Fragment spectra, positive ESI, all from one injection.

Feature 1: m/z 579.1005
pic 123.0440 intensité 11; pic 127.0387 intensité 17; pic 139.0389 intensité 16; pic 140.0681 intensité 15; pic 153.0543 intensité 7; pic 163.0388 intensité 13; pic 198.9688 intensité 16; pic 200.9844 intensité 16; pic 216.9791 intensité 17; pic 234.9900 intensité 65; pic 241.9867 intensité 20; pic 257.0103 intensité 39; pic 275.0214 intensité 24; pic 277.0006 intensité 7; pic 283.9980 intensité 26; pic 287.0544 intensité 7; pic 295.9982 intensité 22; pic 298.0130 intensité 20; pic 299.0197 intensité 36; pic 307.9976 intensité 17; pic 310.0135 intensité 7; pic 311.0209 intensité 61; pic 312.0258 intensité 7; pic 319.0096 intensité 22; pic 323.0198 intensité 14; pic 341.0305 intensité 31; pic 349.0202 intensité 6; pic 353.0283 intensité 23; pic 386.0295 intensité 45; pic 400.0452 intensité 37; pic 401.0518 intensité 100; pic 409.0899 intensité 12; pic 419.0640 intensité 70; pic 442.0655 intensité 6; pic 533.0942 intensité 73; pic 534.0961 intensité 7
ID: Precursor loses CH2O2 to 533.0942. Fragments with one fitting formula: 153.0543 C8H9O3+, 139.0389 C7H7O3+, 127.0387 C6H7O3+, 123.0440 C7H7O2+. RT 130 s.

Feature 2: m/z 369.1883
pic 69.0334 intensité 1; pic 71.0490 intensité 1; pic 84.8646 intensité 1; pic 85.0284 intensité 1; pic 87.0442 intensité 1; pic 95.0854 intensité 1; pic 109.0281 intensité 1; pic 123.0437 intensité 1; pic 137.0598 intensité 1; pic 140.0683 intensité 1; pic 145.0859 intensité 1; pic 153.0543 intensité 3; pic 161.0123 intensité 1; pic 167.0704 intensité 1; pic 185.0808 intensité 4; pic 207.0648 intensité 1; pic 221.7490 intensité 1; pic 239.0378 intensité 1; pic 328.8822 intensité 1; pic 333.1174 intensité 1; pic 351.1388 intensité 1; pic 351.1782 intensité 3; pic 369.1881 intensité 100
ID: Precursor loses H2O to 351.1782. Candidate ion formulas, none certain: C17H30NaO7+, score 0.66. The first would be C17H30O7 as [M+Na]+. Assuming C17H30NaO7+: main product ions: 351.1782 C17H28NaO6+, 185.0808 C9H13O4+, 167.0704 C9H11O3+, 153.0543 C8H9O3+, 145.0859 C7H13O3+, 137.0598 C8H9O2+, 123.0437 C7H7O2+, 109.0281 C6H5O2+, 95.0854 C7H11+, 87.0442 C4H7O2+, 85.0284 C4H5O2+, 71.0490 C4H7O+, 69.0334 C4H5O+. RT 130 s.

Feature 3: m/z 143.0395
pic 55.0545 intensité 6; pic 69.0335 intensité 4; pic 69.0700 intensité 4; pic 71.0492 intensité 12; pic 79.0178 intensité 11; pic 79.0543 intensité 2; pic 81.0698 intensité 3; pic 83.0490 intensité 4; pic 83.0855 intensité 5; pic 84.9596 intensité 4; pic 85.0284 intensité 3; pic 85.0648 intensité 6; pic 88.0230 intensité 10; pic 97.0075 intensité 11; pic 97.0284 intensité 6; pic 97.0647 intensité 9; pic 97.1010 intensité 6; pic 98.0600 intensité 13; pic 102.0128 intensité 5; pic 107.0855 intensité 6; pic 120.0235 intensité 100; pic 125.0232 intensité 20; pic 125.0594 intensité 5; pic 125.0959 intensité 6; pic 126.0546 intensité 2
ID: Fragments with one fitting formula: 98.0600 C5H8NO+, 97.0647 C6H9O+, 71.0492 C4H7O+. RT 130 s.

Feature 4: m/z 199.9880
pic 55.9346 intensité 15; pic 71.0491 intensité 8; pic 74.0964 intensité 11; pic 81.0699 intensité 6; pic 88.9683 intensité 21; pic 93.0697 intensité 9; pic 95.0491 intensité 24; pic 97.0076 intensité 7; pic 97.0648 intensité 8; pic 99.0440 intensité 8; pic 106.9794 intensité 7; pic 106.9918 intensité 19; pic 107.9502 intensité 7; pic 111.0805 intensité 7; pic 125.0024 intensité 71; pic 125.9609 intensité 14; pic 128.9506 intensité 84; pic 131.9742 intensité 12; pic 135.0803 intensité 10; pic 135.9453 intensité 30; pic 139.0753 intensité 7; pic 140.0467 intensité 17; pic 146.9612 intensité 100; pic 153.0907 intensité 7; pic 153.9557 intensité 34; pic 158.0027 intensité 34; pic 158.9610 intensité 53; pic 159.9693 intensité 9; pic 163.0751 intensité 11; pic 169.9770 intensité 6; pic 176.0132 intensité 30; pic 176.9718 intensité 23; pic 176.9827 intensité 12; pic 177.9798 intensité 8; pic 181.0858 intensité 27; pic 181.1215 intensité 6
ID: Probably not a sample metabolite as such: iron adduct ion, FeC5H8N2O3+. RT 132 s.

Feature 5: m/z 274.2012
pic 58.0654 intensité 6; pic 81.0699 intensité 2; pic 95.0490 intensité 26 C6H7O+; pic 95.0856 intensité 6 C7H11+; pic 97.0648 intensité 10 C6H9O+; pic 99.0439 intensité 28 C5H7O2+; pic 107.0854 intensité 2; pic 109.0647 intensité 13 C7H9O+; pic 111.0803 intensité 3; pic 133.1013 intensité 3; pic 135.0806 intensité 8 C9H11O+; pic 139.0390 intensité 3; pic 151.1118 intensité 16; pic 153.0909 intensité 82; pic 154.0946 intensité 3; pic 169.1221 intensité 21 C10H17O2+; pic 175.1118 intensité 3; pic 193.1224 intensité 10 C12H17O2+; pic 210.9513 intensité 3; pic 211.1327 intensité 100 C12H19O3+; pic 212.1364 intensité 6; pic 215.0701 intensité 3; pic 216.0780 intensité 8; pic 221.1163 intensité 3; pic 228.9607 intensité 3; pic 229.1433 intensité 18 C12H21O4+; pic 233.0229 intensité 3; pic 233.0789 intensité 3; pic 239.1291 intensité 3; pic 247.0959 intensité 5; pic 251.0357 intensité 6; pic 257.0605 intensité 3; pic 257.0969 intensité 10; pic 274.2005 intensité 45 C14H28NO4+ precursor
ID: C14H28NO4+; most likely C14H24O4 as [M+NH4]+. No structure assigned. RT 134 s.

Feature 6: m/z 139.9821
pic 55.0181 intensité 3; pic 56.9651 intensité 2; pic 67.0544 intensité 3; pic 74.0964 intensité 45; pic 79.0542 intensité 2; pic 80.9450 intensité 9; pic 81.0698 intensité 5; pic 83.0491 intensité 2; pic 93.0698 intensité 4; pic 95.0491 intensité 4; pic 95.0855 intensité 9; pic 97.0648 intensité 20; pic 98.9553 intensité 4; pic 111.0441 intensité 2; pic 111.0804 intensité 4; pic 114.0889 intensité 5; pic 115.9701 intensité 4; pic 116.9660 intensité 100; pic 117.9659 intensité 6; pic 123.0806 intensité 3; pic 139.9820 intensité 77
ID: Likely inorganic or metal-containing ion. This scan alone may not settle the call. RT 134 s.

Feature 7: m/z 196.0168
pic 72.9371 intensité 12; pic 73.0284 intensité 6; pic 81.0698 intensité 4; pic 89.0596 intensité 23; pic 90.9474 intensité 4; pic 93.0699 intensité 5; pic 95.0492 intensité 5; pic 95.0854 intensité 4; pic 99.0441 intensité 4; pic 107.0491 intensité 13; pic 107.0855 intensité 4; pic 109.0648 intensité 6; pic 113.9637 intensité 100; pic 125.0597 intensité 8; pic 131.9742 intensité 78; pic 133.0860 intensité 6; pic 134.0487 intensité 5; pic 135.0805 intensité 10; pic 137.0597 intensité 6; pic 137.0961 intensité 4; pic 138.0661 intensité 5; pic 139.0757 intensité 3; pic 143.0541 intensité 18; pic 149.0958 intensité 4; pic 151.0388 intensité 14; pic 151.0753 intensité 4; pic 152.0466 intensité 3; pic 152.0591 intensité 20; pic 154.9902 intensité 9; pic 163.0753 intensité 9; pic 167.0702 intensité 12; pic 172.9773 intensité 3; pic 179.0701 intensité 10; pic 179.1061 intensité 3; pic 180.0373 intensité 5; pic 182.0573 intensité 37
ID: Probably not a sample metabolite as such: iron adduct ion, FeC6H10N3O+. RT 136 s.

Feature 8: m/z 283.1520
pic 71.0492 intensité 1 C4H7O+; pic 81.0699 intensité 1 C6H9+; pic 89.0596 intensité 5 C4H9O2+; pic 93.0699 intensité 1 C7H9+; pic 95.0491 intensité 2 C6H7O+; pic 95.0855 intensité 1 C7H11+; pic 97.0647 intensité 1 C6H9O+; pic 99.0440 intensité 5 C5H7O2+; pic 99.0806 intensité 1 C6H11O+; pic 101.0596 intensité 1 C5H9O2+; pic 107.0856 intensité 1 C8H11+; pic 109.0648 intensité 1 C7H9O+; pic 111.0806 intensité 1 C7H11O+; pic 121.1016 intensité 1; pic 123.0803 intensité 1; pic 133.0858 intensité 2 C6H13O3+; pic 145.1008 intensité 1 C11H13+; pic 147.0802 intensité 1 C10H11O+; pic 149.0959 intensité 1 C10H13O+; pic 153.0907 intensité 1 C9H13O2+; pic 163.1108 intensité 1 C11H15O+; pic 165.0907 intensité 1 C10H13O2+; pic 183.1020 intensité 2 C10H15O3+; pic 187.1125 intensité 1 C13H15O+; pic 189.0908 intensité 1; pic 205.1222 intensité 2 C13H17O2+; pic 207.1013 intensité 1; pic 223.1329 intensité 1 C13H19O3+; pic 225.1099 intensité 3 C10H18NaO4+; pic 229.1217 intensité 1; pic 239.1486 intensité 1; pic 241.1407 intensité 1 C11H22NaO4+; pic 247.1330 intensité 3; pic 265.1422 intensité 12; pic 266.1458 intensité 1; pic 283.1511 intensité 100 C13H24NaO5+ precursor
ID: Best ion formula, uncertain: C13H24NaO5+. This scan alone may not settle the call. RT 142 s.

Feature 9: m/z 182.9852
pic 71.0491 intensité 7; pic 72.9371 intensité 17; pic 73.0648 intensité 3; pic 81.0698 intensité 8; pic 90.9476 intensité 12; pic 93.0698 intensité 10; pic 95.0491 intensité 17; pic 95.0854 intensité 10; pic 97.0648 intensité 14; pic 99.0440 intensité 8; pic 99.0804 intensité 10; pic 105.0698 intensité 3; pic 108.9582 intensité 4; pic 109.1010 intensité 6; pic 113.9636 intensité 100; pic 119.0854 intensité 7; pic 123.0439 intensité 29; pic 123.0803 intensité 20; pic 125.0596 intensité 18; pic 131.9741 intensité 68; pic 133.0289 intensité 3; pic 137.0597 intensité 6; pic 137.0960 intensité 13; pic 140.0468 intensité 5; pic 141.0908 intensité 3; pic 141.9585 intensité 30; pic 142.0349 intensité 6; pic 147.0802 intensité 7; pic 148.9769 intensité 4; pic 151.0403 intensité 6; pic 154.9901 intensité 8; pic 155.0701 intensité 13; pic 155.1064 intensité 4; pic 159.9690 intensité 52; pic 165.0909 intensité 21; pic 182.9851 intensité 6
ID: Probably not a sample metabolite as such: iron adduct ion, FeC5H7N2O2+. This scan alone may not settle the call. RT 144 s.

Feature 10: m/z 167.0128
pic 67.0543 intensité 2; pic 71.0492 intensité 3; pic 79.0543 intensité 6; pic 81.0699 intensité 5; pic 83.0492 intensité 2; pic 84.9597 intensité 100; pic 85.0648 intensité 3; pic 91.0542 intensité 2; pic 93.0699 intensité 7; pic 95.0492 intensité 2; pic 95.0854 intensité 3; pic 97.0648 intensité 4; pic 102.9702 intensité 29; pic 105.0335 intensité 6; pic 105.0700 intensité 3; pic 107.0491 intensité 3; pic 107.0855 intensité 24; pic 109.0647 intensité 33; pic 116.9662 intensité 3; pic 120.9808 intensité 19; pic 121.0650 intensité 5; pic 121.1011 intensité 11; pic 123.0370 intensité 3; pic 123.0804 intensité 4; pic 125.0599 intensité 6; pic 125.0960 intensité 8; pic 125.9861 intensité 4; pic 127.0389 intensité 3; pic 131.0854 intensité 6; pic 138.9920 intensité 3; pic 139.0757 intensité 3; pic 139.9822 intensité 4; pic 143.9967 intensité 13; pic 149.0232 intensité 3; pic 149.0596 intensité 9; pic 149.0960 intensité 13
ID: Probably not a sample metabolite as such: calcium adduct ion, CaC5H7N2O2+. RT 145 s.

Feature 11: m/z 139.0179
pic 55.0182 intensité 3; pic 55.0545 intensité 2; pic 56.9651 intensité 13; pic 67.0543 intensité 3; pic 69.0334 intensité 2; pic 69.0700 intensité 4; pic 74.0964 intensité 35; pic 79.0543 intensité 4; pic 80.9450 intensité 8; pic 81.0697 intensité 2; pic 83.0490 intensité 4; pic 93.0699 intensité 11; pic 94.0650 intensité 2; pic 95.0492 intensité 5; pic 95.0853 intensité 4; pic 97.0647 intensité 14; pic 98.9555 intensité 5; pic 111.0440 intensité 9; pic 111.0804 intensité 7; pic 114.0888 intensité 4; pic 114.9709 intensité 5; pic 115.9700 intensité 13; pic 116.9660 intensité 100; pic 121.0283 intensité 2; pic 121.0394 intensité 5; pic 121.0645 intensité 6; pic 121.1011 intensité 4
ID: No confident match or formula. RT 146 s.

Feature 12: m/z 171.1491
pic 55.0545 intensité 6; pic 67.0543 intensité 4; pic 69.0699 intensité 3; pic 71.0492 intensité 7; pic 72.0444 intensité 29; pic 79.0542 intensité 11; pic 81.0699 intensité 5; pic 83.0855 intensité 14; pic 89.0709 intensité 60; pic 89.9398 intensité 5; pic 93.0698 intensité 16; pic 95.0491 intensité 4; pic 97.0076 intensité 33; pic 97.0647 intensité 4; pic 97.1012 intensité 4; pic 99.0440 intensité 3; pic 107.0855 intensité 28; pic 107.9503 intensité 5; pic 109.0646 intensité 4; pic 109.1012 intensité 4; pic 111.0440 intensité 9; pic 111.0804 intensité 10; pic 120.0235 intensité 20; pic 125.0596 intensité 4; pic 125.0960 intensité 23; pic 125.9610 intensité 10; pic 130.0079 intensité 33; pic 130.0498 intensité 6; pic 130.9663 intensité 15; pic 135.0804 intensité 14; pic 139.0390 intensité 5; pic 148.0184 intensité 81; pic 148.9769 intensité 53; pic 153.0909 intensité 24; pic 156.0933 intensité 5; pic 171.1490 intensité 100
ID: Best ion formula, uncertain: C9H19N2O+. This scan alone may not settle the call. RT 146 s.

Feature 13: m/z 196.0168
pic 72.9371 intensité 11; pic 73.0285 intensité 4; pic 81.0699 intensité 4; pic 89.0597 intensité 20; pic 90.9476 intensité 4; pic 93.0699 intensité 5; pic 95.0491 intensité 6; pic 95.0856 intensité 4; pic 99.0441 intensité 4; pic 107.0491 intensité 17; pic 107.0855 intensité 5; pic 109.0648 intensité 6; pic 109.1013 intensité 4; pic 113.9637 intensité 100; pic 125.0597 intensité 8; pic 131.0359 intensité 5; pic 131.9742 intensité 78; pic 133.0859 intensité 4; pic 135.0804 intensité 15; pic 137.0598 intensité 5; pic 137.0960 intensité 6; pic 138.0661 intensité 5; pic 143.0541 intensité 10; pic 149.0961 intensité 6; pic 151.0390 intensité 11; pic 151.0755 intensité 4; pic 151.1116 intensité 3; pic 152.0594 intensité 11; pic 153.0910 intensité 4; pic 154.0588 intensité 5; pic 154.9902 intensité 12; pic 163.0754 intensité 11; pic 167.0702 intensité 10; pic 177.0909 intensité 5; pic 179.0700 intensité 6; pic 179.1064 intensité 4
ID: Probably not a sample metabolite as such: iron adduct ion, FeC6H10N3O+. RT 147 s.

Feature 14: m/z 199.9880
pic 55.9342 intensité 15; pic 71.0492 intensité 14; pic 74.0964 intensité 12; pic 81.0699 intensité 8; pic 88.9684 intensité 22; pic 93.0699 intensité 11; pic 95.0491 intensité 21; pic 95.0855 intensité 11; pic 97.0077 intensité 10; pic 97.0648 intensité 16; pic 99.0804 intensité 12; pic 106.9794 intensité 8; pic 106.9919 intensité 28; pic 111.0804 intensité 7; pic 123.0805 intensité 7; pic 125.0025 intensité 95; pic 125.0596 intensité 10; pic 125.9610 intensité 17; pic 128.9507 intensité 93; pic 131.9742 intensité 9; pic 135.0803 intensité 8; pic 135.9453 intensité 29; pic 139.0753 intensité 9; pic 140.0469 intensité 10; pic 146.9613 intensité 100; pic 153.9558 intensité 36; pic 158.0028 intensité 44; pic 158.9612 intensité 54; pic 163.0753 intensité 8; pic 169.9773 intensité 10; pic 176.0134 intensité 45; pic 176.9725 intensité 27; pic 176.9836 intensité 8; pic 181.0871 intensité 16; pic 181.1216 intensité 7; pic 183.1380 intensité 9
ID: Probably not a sample metabolite as such: iron adduct ion, FeC5H8N2O3+. RT 149 s.

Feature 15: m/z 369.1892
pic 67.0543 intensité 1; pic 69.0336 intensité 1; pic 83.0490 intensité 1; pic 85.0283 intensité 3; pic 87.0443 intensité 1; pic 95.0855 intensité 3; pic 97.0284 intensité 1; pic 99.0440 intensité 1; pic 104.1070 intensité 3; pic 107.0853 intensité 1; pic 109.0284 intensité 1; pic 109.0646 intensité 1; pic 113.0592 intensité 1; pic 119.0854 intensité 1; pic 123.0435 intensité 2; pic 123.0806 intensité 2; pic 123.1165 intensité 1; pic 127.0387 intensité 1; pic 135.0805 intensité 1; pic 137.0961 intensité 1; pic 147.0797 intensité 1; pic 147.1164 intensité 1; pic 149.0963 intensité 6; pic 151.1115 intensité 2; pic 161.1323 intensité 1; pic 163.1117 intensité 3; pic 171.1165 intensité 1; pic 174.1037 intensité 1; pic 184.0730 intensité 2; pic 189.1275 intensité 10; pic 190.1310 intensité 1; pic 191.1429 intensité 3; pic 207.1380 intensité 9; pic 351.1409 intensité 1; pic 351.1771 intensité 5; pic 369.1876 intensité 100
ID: Fragments with one fitting formula: 171.1165 C13H15+, 163.1117 C11H15O+, 161.1323 C12H17+, 151.1115 C10H15O+, 149.0963 C10H13O+, 147.1164 C11H15+, 137.0961 C9H13O+, 135.0805 C9H11O+, 127.0387 C6H7O3+, 123.1165 C9H15+, 123.0435 C7H7O2+, 119.0854 C9H11+, 113.0592 C6H9O2+, 109.0646 C7H9O+, 109.0284 C6H5O2+, 107.0853 C8H11+, 104.1070 C5H14NO+, 99.0440 C5H7O2+, 97.0284 C5H5O2+, 95.0855 C7H11+, 87.0443 C4H7O2+, 85.0283 C4H5O2+, 83.0490 C5H7O+, 69.0336 C4H5O+, 67.0543 C5H7+. Often a marker: 104.1070 (choline); isomers are possible. Candidate ion formulas, none certain: C13H30N4O6P+, score 0.15. RT 150 s.

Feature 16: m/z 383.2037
pic 81.0701 intensité 1 C6H9+; pic 85.0285 intensité 1 C4H5O2+; pic 95.0491 intensité 1 C6H7O+; pic 99.0440 intensité 1 C5H7O2+; pic 140.0679 intensité 1; pic 167.0684 intensité 1 C7H12NaO3+; pic 231.0769 intensité 1; pic 251.0897 intensité 1 C11H16NaO5+; pic 252.1100 intensité 1; pic 252.1332 intensité 2; pic 325.1613 intensité 2 C15H26NaO6+; pic 353.1926 intensité 1 C17H30NaO6+; pic 365.1555 intensité 4; pic 365.1942 intensité 5 C18H30NaO6+; pic 383.2046 intensité 100 C18H32NaO7+ precursor
ID: C18H32NaO7+; most likely C18H32O7 as [M+Na]+. No structure assigned. RT 151 s.

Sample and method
Source given for the study: built environment
Instrument: Q Exactive
Study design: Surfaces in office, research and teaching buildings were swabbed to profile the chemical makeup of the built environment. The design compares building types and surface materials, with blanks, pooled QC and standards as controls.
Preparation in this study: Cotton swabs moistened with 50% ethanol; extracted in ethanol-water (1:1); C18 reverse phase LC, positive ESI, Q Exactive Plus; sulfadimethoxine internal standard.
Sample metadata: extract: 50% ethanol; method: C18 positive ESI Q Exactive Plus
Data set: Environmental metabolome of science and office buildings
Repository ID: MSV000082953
